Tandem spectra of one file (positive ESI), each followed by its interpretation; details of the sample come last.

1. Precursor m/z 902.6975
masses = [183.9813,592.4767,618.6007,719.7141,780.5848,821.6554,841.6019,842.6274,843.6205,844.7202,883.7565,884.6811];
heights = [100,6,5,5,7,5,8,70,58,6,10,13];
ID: Tentative composition C54H97NO7P+. This scan alone may not settle the call. Observed at 23.6 min.

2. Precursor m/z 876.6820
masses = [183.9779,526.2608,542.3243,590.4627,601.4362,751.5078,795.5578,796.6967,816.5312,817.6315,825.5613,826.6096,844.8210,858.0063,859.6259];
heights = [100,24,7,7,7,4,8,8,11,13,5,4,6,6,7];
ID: Tentative composition C52H95NO7P+. This scan alone may not settle the call. Observed at 23.8 min.

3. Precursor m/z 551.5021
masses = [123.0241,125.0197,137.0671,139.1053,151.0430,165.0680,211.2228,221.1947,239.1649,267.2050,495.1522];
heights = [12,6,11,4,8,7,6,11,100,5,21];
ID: Tentative composition C35H67O4+. Estimated probability 0.59. Observed at 23.1 min.
Peak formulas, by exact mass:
239.1649 = C14H23O3+

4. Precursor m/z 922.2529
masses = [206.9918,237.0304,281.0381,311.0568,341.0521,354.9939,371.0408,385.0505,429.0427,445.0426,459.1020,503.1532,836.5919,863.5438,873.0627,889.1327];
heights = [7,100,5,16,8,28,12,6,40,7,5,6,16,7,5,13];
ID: Reads as siloxane background ion. This scan alone may not settle the call. Estimated probability 0.93. Observed at 23.0 min.

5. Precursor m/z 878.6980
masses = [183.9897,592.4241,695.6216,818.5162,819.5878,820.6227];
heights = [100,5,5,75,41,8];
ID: Tentative composition C52H97NO7P+. This scan alone may not settle the call. Much of the strong signal is not assigned to this ion. Observed at 24.1 min.

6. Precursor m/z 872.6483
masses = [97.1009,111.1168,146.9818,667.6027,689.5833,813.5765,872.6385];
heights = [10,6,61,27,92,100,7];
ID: C50H92NNaO7P+; most likely C50H92NO7P as [M+Na]+. No structure assigned. Likely class: Glycerophospholipids. Estimated probability 0.97. Observed at 23.0 min.
Peak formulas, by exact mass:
97.1009 = C7H13+
111.1168 = C8H15+
146.9818 = C2H5NaO4P+
667.6027 = C45H79O3+
813.5765 = C47H83NaO7P+ loss of C3H9N

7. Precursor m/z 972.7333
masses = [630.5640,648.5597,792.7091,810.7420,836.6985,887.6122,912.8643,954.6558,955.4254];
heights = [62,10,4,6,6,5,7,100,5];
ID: Tentative composition C54H102NO13+. This scan alone may not settle the call. Observed at 23.0 min.

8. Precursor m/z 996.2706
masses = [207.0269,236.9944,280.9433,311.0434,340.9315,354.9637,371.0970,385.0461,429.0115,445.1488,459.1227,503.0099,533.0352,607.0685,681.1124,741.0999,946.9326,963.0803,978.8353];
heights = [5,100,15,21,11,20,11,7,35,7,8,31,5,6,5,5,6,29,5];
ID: Reads as siloxane background ion. This scan alone may not settle the call. Estimated probability 0.93. Observed at 23.7 min.

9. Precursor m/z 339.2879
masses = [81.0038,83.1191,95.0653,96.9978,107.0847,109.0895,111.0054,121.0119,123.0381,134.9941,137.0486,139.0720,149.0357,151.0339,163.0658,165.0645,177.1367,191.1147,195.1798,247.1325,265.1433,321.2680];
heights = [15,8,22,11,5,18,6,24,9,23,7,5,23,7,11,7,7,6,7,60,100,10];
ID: The ion is C21H39O3+. This scan alone may not settle the call. Much of the strong signal is not assigned to this ion. Observed at 23.3 min.

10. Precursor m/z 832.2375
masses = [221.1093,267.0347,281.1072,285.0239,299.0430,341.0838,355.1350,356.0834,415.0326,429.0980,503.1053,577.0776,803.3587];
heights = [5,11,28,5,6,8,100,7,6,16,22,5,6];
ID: Reads as siloxane background ion. This scan alone may not settle the call. Estimated probability 0.93. Observed at 23.4 min.

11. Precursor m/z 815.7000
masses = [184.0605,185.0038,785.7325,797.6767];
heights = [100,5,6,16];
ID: The ion is C47H96N2O6P+. This scan alone may not settle the call. Observed at 23.7 min.

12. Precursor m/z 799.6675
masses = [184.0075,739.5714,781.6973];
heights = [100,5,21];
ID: C46H92N2O6P+; most likely C46H91N2O6P as [M+H]+. No structure assigned. This scan alone may not settle the call. Estimated probability 0.75. Observed at 23.0 min.

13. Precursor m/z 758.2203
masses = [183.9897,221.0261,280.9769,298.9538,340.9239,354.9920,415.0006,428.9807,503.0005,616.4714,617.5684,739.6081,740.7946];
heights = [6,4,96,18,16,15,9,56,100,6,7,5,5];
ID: Reads as siloxane background ion. This scan alone may not settle the call. Estimated probability 0.93. Observed at 23.1 min.

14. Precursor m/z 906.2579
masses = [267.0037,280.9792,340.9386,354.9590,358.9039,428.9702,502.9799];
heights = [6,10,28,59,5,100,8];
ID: Reads as siloxane background ion. This scan alone may not settle the call. Estimated probability 0.93. Observed at 24.0 min.

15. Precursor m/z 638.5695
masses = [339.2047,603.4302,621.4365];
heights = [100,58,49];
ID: Tentative composition C39H76NO5+. This scan alone may not settle the call. Much of the strong signal is not assigned to this ion. Observed at 23.3 min.

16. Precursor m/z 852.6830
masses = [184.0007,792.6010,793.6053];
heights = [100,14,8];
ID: Probably PC O-42:4, C50H94NO7P, as [M+H]+. This scan alone may not settle the call. Estimated probability 0.75. Observed at 23.9 min.
Peak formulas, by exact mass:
184.0007 = C3H7NO6P+
792.6010 = C47H85O7P+•

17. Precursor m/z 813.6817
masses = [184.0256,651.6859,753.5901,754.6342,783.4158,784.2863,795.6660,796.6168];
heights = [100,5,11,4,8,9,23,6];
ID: Tentative composition C47H94N2O6P+. This scan alone may not settle the call. Observed at 23.8 min.

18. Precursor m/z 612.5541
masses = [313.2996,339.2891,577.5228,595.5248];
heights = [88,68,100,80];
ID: Tentative composition C37H74NO5+. Observed at 23.3 min.

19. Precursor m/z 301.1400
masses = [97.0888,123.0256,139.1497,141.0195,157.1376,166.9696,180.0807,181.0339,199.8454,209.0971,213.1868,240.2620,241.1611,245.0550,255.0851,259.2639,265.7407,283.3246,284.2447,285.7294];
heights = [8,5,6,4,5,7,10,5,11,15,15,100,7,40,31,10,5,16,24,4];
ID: The ion is C16H22NaO4+. This ion alone may not settle the call. Observed at 23.7 min.

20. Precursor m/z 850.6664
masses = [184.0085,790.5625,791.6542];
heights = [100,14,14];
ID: The ion is C50H93NO7P+. This scan alone may not settle the call. Observed at 23.0 min.

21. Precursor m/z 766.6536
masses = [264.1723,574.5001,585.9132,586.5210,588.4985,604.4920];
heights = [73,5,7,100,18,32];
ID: The ion is C46H88NO7+. This scan alone may not settle the call. Observed at 23.5 min.

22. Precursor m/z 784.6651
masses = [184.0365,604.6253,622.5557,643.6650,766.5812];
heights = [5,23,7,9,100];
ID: The ion is C46H90NO8+. This scan alone may not settle the call. Much of the strong signal is not assigned to this ion. Observed at 23.6 min.

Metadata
Mass spectrometer: LTQ Velos ETD
Method: LC-MS/MS lipidomics, positive mode
Run type: pooled QC
Study: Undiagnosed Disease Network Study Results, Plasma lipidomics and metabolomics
